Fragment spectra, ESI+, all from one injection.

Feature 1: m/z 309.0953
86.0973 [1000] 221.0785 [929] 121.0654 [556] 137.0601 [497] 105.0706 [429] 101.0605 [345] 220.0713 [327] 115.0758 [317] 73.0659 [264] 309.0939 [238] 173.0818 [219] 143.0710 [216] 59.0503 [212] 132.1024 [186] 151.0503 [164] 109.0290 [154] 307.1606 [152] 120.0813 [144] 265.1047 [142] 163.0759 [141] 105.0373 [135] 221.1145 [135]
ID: By mass alone: 143.0710 C7H11O3+, 132.1024 C6H14NO2+, 121.0654 C8H9O+, 120.0813 C8H10N+, 115.0758 C6H11O2+, 109.0290 C6H5O2+, 105.0706 C8H9+, 101.0605 C5H9O2+, 86.0973 C5H12N+. RT = 326 s

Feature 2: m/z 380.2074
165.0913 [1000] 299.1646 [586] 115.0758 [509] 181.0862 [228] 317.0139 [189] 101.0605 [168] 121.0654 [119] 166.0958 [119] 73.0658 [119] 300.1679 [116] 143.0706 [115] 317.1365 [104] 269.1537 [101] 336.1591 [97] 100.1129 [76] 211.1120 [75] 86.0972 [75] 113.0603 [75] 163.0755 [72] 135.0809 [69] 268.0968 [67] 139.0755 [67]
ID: Likely formula C20H26O6 ([M+NH4]+, ion C20H30NO6+). RT = 327 s.
Peaks:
  73.0658 C4H9O+
  101.0605 C5H9O2+
  113.0603 C6H9O2+
  115.0758 C6H11O2+
  121.0654 C8H9O+
  135.0809 C9H11O+
  139.0755 C8H11O2+
  143.0706 C7H11O3+
  163.0755 C10H11O2+
  165.0913 C10H13O2+
  181.0862 C10H13O3+
  269.1537 C18H21O2+
  299.1646 C19H23O3+

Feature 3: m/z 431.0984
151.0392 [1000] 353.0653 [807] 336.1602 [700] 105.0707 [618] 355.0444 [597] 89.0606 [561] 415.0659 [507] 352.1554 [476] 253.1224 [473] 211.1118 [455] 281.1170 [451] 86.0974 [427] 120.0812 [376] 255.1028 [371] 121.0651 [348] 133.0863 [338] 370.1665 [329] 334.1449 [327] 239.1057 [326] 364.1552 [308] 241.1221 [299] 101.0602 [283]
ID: By mass alone: 133.0863 C6H13O3+, 121.0651 C8H9O+, 120.0812 C8H10N+, 105.0707 C8H9+, 101.0602 C5H9O2+, 89.0606 C4H9O2+, 86.0974 C5H12N+. RT = 327 s

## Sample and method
Source: Fusarium fujikuroi
Acquired on: Q Exactive
Treatment: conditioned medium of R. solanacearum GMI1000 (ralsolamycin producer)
Medium: low-nitrogen ICI medium (6 mM NH4NO3)
Material: culture extract
Dataset: Fusarium
